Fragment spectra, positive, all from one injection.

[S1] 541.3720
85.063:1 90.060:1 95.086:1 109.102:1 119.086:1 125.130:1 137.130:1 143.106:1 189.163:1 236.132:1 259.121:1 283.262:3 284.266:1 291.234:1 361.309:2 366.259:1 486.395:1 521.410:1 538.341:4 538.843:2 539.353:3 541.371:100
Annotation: Ion formula probably C28H54NaO8+. This scan alone may not settle the call. Observed at 7.0 min.

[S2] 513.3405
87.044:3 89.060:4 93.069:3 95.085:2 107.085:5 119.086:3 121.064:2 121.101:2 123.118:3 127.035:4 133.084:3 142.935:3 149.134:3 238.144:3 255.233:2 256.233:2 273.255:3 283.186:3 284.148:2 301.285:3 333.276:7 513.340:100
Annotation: Neutral losses: C6H12O6 to 333.276. Fragments with one fitting formula: 121.101 C9H13+, 119.086 C9H11+, 107.085 C8H11+, 95.085 C7H11+, 93.069 C7H9+, 87.044 C4H7O2+. Observed at 6.3 min.

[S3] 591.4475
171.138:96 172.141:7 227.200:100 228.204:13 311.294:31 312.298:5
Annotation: [M+H]+ of C32H62O9; probably CCCCCCCCCCCC(=O)OCCOCCOCCOCCOCCOCCOC(=O)CCCCCCC or a near isomer. Observed at 7.5 min.
Candidates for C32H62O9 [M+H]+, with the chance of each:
- CCCCCCCCCCCC(=O)OCCOCCOCCOCCOCCOCCOC(=O)CCCCCCC: 72%
- CCCCCCCCCCCC(=O)OCCOCCOCCOCCOCCOCCOC(=O)C(CC)CCCC: 3%
- something else: 25%

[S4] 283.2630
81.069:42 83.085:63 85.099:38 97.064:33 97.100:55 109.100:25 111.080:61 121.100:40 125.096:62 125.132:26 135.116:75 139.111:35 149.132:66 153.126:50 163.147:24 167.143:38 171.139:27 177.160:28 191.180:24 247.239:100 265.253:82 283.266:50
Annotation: Fragments with one fitting formula: 167.143 C11H19O+, 125.132 C9H17+, 125.096 C8H13O+, 109.100 C8H13+, 97.100 C7H13+, 83.085 C6H11+, 81.069 C6H9+. Observed at 6.9 min.

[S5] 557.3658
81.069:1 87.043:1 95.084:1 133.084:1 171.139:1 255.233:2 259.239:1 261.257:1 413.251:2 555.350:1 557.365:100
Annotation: Ion formula probably C28H54NaO9+. Observed at 6.2 min.
Candidates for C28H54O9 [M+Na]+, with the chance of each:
- CCCCC(CC)C(=O)OCCOCCOCCOCCOCCOCCOC(=O)C(CC)CCCC: 30%
- CCCCCCCC(=O)OCCOCCOCCOCCOCCOCCOC(=O)CCCCCCC: 18%
- CCCCCCCC(=O)OCCOCCOCCOCCOCCOCCOC(=O)C(CC)CCCC: 9%
- something else: 43%

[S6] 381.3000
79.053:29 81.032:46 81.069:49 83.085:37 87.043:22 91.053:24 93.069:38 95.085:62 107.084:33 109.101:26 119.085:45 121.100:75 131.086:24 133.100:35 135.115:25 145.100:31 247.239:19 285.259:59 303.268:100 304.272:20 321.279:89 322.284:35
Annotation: Ion formula probably C23H41O4+. Observed at 6.4 min.
Candidates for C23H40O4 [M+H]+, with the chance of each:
- Persin, CCCCCC=CCC=CCCCCCCCC(=O)CC(O)COC(C)=O: 16%
- something else: 84%

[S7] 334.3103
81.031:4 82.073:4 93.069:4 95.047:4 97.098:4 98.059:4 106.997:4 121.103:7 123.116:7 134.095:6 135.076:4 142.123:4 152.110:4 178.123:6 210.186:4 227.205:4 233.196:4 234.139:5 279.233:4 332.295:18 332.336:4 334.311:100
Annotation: Ion formula C22H40NO+; adduct and structure open. This scan alone may not settle the call. Observed at 6.9 min.

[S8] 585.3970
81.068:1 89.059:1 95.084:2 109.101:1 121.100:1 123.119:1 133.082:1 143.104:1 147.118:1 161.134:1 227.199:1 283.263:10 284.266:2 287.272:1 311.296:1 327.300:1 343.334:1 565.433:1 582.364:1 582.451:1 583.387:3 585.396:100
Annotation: Tentatively CCCCCCCCCCCCCCCCCC(=O)OCCOCCOCCOCCOCCOCC(=O)O or a related isomer (C30H58O9, [M+Na]+). This scan alone may not settle the call. Observed at 6.9 min.
Candidates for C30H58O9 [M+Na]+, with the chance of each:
- CCCCCCCCCCCCCCCCCC(=O)OCCOCCOCCOCCOCCOCC(=O)O: 64%
- something else: 36%

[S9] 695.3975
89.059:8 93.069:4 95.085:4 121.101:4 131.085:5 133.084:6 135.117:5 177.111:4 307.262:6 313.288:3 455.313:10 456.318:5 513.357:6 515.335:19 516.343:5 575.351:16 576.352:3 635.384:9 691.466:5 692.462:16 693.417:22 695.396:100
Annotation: Neutral losses: C6H12O6 to 515.335. Fragments with one fitting formula: 135.117 C10H15+, 131.085 C10H11+, 121.101 C9H13+, 95.085 C7H11+, 93.069 C7H9+, 89.059 C4H9O2+. Often a marker: 89.059 (polyethylene glycol unit); isomers are possible. Observed at 6.2 min.

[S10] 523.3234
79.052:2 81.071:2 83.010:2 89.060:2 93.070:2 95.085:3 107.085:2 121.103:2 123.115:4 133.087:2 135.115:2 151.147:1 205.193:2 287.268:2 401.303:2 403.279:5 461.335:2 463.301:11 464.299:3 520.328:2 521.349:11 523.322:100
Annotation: Ion formula probably C27H48NaO8+. This scan alone may not settle the call. Observed at 6.2 min.
Candidates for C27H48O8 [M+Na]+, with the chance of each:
- 2,3-diacetyloxypropyl 12-acetyloxyoctadecanoate, CCCCCCC(CCCCCCCCCCC(=O)OCC(COC(C)=O)OC(C)=O)OC(C)=O: 25%
- something else: 75%

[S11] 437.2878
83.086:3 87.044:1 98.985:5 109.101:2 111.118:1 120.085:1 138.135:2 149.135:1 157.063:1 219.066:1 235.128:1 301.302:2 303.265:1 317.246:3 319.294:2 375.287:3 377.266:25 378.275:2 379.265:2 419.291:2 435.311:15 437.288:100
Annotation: Ion formula probably C23H42NaO6+. This scan alone may not settle the call. Observed at 6.4 min.

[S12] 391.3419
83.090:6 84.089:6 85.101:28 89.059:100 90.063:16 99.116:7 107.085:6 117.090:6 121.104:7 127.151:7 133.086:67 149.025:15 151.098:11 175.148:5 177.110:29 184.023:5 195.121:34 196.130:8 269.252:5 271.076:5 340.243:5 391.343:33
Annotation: Tentatively 2-[2-[2-(2-tetradecoxyethoxy)ethoxy]ethoxy]ethanol, CCCCCCCCCCCCCCOCCOCCOCCOCCO or a related isomer (C22H46O5, [M+H]+). Observed at 6.4 min.
Candidates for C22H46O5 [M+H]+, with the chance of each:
- 2-[2-[2-(2-tetradecoxyethoxy)ethoxy]ethoxy]ethanol, CCCCCCCCCCCCCCOCCOCCOCCOCCO: 28%
- something else: 72%

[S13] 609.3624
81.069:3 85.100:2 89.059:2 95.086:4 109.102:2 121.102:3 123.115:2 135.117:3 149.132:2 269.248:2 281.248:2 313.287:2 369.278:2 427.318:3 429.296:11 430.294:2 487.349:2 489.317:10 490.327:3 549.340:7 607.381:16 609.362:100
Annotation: Neutral losses: C2H4O2 to 549.340, C6H12O6 to 429.296. Fragments with one fitting formula: 149.132 C11H17+, 135.117 C10H15+, 95.086 C7H11+, 89.059 C4H9O2+, 85.100 C6H13+, 81.069 C6H9+. Observed at 6.1 min.

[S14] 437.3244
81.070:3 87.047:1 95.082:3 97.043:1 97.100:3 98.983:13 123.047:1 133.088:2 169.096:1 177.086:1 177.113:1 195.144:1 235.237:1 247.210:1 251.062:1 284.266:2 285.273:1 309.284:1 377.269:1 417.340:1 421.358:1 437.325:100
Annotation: Fragments with one fitting formula: 97.100 C7H13+, 81.070 C6H9+. Observed at 6.9 min.

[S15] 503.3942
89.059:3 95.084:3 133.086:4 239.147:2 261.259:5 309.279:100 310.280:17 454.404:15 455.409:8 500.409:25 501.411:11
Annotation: Tentatively CCCCCCCCCCCC(=O)OCCOCCOCCOCCOC(=O)CCCCCCC or a related isomer (C28H54O7, [M+H]+). This scan alone may not settle the call. Observed at 6.8 min.
Candidates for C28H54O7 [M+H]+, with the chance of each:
- CCCCCCCCCCCC(=O)OCCOCCOCCOCCOC(=O)CCCCCCC: 60%
- something else: 40%

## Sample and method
Organism: Homo sapiens
Instrument: maXis
Study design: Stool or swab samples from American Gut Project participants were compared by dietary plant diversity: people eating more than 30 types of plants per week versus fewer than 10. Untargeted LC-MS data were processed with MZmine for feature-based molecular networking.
Run details: method: maXis QTOF LC-MS
Title: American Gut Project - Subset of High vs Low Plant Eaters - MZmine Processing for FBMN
